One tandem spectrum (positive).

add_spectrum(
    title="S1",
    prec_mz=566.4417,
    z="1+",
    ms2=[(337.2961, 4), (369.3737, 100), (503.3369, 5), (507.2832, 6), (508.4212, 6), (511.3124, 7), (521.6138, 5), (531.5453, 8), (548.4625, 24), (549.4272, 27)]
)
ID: Tentative composition C33H60NO6+. Eluted at 35.4 min.
Peak formulas, by exact mass: 369.3737: C24H49O2+

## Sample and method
Source: Homo sapiens
Acquired on: LTQ Orbitrap Velos
Preparation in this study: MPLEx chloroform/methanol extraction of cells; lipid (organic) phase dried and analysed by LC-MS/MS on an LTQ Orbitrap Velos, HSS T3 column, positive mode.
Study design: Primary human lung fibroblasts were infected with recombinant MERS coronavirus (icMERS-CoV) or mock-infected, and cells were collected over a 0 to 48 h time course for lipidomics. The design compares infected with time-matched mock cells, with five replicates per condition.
Time: 24 h
Method: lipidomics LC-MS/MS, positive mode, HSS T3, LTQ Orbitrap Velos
Treatment: mock infection (no virus)
Material: primary lung fibroblasts
Data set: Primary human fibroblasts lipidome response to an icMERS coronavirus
